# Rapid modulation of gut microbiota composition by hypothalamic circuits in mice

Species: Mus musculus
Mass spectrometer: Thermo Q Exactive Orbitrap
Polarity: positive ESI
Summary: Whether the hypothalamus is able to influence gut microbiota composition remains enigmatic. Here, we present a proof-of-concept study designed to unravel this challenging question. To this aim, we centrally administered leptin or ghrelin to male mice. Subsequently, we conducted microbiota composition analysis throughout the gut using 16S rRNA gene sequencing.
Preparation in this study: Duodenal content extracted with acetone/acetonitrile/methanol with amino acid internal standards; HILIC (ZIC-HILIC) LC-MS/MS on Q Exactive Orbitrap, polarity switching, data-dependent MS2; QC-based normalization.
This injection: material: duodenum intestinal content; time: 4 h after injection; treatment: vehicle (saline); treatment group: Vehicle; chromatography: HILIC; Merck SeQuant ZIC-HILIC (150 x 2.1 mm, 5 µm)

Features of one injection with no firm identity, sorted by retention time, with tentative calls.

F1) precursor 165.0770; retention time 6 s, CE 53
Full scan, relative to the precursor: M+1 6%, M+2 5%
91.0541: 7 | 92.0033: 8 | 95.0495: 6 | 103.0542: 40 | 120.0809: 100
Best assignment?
The ion is C7H9N4O+. This scan alone may not settle the call. Much of the strong signal is not assigned to this ion.

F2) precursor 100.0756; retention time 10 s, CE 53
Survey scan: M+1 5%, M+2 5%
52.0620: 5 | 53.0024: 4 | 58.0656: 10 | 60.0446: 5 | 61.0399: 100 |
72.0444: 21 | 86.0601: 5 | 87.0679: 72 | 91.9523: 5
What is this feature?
The ion is C5H10NO+. Much of the strong signal is not assigned to this ion.

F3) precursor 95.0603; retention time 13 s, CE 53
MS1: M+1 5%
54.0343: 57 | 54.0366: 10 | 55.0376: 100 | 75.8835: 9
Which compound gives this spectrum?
Tentative composition C5H7N2+. Much of the strong signal is not assigned to this ion.

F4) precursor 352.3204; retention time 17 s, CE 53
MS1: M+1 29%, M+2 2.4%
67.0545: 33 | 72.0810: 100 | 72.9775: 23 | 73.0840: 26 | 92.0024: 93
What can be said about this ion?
The ion is C22H42NO2+. This scan alone may not settle the call. Much of the strong signal is not assigned to this ion.

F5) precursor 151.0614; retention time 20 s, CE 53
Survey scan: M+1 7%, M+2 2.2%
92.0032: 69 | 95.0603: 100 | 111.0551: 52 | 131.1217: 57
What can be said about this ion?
Tentative composition C5H12NO2S+. What was isolated is the M+1 isotope of that ion.

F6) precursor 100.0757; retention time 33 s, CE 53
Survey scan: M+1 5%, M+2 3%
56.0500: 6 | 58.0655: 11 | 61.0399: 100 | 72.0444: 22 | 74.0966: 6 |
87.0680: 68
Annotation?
The ion is C5H10NO+. Confidence 0.90.
Peak formulas, by exact mass: m/z 56.0500 C3H6N+ | m/z 58.0655 C3H8N+ | m/z 72.0444 C3H6NO+

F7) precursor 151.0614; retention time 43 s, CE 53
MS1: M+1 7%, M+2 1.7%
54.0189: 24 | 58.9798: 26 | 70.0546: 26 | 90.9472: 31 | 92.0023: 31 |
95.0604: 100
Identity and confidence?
Tentative composition C5H12NO2S+. What was isolated is the M+1 isotope of that ion.

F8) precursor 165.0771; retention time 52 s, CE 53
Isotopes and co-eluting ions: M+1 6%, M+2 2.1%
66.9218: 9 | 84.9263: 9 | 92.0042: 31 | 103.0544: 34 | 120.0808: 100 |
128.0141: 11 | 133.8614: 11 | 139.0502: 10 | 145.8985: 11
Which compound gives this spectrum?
The ion is C7H9N4O+. This scan alone may not settle the call. Much of the strong signal is not assigned to this ion.

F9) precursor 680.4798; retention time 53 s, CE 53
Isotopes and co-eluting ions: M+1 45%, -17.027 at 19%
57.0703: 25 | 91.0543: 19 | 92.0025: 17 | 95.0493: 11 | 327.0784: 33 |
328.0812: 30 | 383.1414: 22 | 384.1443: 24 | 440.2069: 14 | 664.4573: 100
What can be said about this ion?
Tentative composition C42H67NO4P+.

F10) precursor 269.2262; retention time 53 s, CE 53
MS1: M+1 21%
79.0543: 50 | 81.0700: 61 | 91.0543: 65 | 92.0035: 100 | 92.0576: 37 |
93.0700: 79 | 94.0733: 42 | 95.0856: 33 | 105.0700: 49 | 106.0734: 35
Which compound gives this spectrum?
The ion is C20H29+. Confidence 0.91.
Peak formulas, by exact mass: m/z 79.0543 C6H7+ | m/z 81.0700 C6H9+ | m/z 91.0543 C7H7+ | m/z 93.0700 C7H9+ | m/z 95.0856 C7H11+ | m/z 105.0700 C8H9+
Structure candidates for C20H28 [M+H]+, most likely first: Anhydrovitamin A, C=CC(C)=CC=CC(C)=CC=C1C(C)=CCCC1(C)C (0.04) | 2,6,11,15-tetramethylhexadeca-2,4,6,8,10,12,14-heptaene, CC(C)=CC=CC(C)=CC=CC=C(C)C=CC=C(C)C (0.04) | icos-3-en-1,8,19-triyne, C#CC=CCCCC#CCCCCCCCCCC#C (0.03) | not listed (0.89)

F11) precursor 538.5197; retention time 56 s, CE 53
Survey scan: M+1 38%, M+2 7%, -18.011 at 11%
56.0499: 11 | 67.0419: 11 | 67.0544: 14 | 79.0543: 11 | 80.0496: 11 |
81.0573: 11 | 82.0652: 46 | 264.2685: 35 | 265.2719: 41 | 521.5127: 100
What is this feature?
The ion is C34H68NO3+. Likely class: Sphingolipids. Confidence 0.99.
Peak formulas, by exact mass: m/z 56.0499 C3H6N+ | m/z 67.0544 C5H7+ | m/z 79.0543 C6H7+ | m/z 80.0496 C5H6N+ | m/z 82.0652 C5H8N+ | m/z 264.2685 C18H34N+

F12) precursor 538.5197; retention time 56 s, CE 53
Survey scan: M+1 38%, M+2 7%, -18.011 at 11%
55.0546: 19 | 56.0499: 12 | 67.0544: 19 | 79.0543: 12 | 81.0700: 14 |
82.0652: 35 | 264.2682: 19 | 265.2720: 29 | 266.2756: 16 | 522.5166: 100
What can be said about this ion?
The ion is C34H68NO3+. Much of the strong signal is not assigned to this ion.

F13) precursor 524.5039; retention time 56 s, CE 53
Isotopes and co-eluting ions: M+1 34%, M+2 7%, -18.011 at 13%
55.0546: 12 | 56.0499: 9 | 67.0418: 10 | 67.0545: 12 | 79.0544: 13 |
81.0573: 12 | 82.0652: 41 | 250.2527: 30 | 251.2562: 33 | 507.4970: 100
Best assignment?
Tentative composition C33H66NO3+. This scan alone may not settle the call.

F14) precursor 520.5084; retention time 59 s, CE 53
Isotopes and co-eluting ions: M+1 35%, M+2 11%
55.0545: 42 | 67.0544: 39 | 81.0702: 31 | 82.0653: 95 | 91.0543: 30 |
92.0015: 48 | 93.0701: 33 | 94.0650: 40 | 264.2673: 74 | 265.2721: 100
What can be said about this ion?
Tentative composition C34H66NO2+. Confidence 0.57.
Peak formulas, by exact mass: m/z 55.0545 C4H7+ | m/z 67.0544 C5H7+ | m/z 81.0702 C6H9+ | m/z 82.0653 C5H8N+ | m/z 91.0543 C7H7+ | m/z 93.0701 C7H9+ | m/z 94.0650 C6H8N+

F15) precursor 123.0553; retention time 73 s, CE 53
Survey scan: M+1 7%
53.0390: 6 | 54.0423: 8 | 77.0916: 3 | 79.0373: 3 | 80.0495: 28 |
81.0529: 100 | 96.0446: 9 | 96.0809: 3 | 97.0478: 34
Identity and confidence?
The ion is C6H7N2O+. Much of the strong signal is not assigned to this ion.

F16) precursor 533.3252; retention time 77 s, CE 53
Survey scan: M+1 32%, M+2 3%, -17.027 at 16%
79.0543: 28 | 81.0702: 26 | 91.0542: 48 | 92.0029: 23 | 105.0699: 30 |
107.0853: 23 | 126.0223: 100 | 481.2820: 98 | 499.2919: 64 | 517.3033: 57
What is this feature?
[M+NH4]+ of C26H45NO7S; a weak lead is Taurocholic acid, CC(CCC(=O)NCCS(=O)(=O)O)C1CCC2C3C(O)CC4CC(O)CCC4(C)C3CC(O)C12C or something close to it. Confidence 0.70.
Peak formulas, by exact mass: m/z 79.0543 C6H7+ | m/z 81.0702 C6H9+ | m/z 91.0542 C7H7+ | m/z 105.0699 C8H9+ | m/z 107.0853 C8H11+ | m/z 126.0223 C2H8NO3S+
Structure candidates for C26H45NO7S [M+NH4]+, most likely first: taurohyocholic acid, CC(CCC(=O)NCCS(=O)(=O)O)C1CCC2C3C(O)C(O)C4CC(O)CCC4(C)C3CCC12C (0.08) | Taurocholic acid, CC(CCC(=O)NCCS(=O)(=O)O)C1CCC2C3C(O)CC4CC(O)CCC4(C)C3CC(O)C12C (0.05) | not listed (0.87)

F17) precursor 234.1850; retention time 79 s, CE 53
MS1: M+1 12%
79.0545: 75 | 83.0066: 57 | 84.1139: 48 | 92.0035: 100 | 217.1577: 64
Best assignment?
Tentative composition C15H24NO+. This scan alone may not settle the call. Much of the strong signal is not assigned to this ion.

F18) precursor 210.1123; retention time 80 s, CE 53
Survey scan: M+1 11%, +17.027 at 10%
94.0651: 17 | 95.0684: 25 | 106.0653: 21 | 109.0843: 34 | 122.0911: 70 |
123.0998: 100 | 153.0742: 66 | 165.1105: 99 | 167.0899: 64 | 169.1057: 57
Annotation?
The ion is C11H16NO3+. This scan alone may not settle the call. Much of the strong signal is not assigned to this ion.

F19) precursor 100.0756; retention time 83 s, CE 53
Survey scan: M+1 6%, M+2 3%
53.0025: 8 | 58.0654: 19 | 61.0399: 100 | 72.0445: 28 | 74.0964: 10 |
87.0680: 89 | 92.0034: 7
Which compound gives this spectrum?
The ion is C5H10NO+. Confidence 0.90.
Peak formulas, by exact mass: m/z 53.0025 C3HO+ | m/z 58.0654 C3H8N+ | m/z 72.0445 C3H6NO+

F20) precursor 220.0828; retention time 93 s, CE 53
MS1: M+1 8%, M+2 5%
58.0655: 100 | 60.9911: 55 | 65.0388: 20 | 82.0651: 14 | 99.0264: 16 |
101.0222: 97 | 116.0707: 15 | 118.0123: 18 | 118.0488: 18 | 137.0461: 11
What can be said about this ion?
Tentative composition C8H15N2O3S+. What was isolated is the M+1 isotope of that ion.

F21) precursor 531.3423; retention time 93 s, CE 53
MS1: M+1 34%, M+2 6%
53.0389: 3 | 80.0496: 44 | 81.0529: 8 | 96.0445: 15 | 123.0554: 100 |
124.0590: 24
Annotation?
Fragments with one fitting formula: 123.0554 C6H7N2O+, 96.0445 C5H6NO+, 80.0496 C5H6N+.

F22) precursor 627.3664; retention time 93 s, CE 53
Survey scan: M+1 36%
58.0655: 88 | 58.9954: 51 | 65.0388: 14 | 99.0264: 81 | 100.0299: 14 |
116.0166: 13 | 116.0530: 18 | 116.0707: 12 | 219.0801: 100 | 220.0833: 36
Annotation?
Fragments with one fitting formula: 116.0707 C5H10NO2+, 65.0388 C5H5+, 58.0655 C3H8N+.

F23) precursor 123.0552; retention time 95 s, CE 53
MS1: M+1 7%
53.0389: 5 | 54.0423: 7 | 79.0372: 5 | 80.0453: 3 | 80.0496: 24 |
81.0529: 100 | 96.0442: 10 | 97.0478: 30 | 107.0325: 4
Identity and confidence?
The ion is C6H7N2O+. Much of the strong signal is not assigned to this ion.

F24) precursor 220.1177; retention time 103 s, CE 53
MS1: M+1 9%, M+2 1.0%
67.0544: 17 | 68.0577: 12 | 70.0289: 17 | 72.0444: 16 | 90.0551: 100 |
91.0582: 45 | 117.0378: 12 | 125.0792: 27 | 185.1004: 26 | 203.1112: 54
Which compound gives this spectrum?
[M+H]+ of C9H17NO5, probably pantothenic acid, CC(C)(CO)C(O)C(=O)NCCC(=O)O. Much of the strong signal is not assigned to this ion.

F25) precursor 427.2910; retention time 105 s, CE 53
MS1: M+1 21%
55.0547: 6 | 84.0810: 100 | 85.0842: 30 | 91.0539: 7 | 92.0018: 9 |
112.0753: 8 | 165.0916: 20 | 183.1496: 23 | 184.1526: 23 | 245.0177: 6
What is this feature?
Tentative formulas, best first: C21H39N4O5+, score 0.42. Fragments with one fitting formula: 165.0916 C10H13O2+, 91.0539 C7H7+, 84.0810 C5H10N+, 55.0547 C4H7+. Commonly read as 84.0810 (lysine or pipecolate immonium), though other structures fit.

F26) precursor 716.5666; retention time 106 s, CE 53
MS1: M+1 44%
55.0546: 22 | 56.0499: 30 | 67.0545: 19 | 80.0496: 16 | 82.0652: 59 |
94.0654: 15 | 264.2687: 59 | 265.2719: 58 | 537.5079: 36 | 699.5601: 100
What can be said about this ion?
Tentative composition C40H78NO9+. Likely class: Sphingolipids. Confidence 0.84.
Peak formulas, by exact mass: m/z 55.0546 C4H7+ | m/z 56.0499 C3H6N+ | m/z 67.0545 C5H7+ | m/z 80.0496 C5H6N+ | m/z 82.0652 C5H8N+ | m/z 94.0654 C6H8N+ | m/z 264.2687 C18H34N+

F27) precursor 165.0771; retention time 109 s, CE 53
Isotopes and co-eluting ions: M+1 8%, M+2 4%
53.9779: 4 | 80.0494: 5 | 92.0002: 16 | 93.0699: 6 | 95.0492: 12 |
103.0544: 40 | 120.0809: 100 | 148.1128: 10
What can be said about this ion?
The ion is C7H9N4O+. This scan alone may not settle the call. Much of the strong signal is not assigned to this ion.

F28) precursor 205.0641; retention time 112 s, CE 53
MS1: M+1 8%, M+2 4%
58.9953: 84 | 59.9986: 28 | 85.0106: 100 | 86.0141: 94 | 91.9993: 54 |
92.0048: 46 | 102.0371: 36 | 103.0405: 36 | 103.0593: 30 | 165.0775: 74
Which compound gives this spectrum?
The ion is C7H13N2O3S+.

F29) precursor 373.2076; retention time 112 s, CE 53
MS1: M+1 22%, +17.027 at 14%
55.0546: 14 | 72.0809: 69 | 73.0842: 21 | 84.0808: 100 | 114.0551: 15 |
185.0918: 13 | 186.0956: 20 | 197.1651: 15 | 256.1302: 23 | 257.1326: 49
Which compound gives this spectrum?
Ion C16H29N4O6+, likely [M+H]+ of C16H28N4O6; structure open. This scan alone may not settle the call. Confidence 0.92.
Peak formulas, by exact mass: m/z 55.0546 C4H7+ | m/z 72.0809 C4H10N+ | m/z 84.0808 C5H10N+ | m/z 114.0551 C5H8NO2+ | m/z 185.0918 C8H13N2O3+ | m/z 197.1651 C11H21N2O+ | m/z 256.1302 C11H18N3O4+
Structure candidates for C16H28N4O6 [M+H]+, most likely first: CC(=O)NC(C)C(=O)NC(C)C(=O)NC(C)C(=O)NC(C(=O)O)C(C)C (in silico) (0.15) | CC(=O)NC(C)C(=O)NC(C)C(=O)NC(C(=O)NC(C)C(=O)O)C(C)C (0.03) | not listed (0.82)

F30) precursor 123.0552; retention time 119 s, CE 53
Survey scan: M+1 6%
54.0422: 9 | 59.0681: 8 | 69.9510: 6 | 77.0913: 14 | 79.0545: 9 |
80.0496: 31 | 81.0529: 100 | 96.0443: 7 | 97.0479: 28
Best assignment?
The ion is C6H7N2O+. Much of the strong signal is not assigned to this ion.

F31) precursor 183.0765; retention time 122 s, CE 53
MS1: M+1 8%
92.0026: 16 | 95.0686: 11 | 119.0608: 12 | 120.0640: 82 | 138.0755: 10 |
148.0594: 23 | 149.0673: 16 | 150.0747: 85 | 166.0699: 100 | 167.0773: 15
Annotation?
The ion is C8H11N2O3+. This scan alone may not settle the call. Much of the strong signal is not assigned to this ion.

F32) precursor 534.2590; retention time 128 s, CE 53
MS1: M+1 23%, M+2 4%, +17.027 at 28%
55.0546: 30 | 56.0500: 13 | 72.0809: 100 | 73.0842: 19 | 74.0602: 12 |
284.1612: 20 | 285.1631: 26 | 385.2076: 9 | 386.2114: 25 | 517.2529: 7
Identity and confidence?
Tentative composition C22H40N5O8S+. Confidence 0.66.
Peak formulas, by exact mass: m/z 55.0546 C4H7+ | m/z 56.0500 C3H6N+ | m/z 72.0809 C4H10N+ | m/z 74.0602 C3H8NO+ | m/z 284.1612 C13H22N3O4+ | m/z 385.2076 C17H29N4O6+ | m/z 386.2114 C18H32N3O4S+

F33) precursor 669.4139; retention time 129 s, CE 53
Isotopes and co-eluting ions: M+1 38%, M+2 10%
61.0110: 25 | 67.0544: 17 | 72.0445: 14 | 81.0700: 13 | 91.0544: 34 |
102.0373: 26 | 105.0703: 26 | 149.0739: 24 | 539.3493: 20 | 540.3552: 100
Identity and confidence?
Ion C35H61N2O8S+, likely [M+H]+ of C35H60N2O8S; structure open. This scan alone may not settle the call. Confidence 0.85.
Peak formulas, by exact mass: m/z 61.0110 C2H5S+ | m/z 67.0544 C5H7+ | m/z 72.0445 C3H6NO+ | m/z 81.0700 C6H9+ | m/z 91.0544 C7H7+ | m/z 102.0373 C4H8NS+ | m/z 105.0703 C8H9+ | m/z 149.0739 C5H13N2OS+ | m/z 539.3493 C32H47N2O5+ | m/z 540.3552 C29H50NO8+
Structure candidates for C35H60N2O8S [M+H]+, most likely first: CC(CCC(=O)SCCNC(=O)CCNC(=O)C(O)C(C)(C)CO)C1CCC2C3C(O)CC4CC(O)CCC4(C)C3CC(O)C12C (in silico) (0.14) | not listed (0.86)

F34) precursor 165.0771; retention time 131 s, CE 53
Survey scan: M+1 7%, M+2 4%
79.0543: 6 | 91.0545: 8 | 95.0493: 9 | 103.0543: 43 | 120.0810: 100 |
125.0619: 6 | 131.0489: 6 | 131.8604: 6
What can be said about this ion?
The ion is C7H9N4O+. This scan alone may not settle the call. Much of the strong signal is not assigned to this ion.
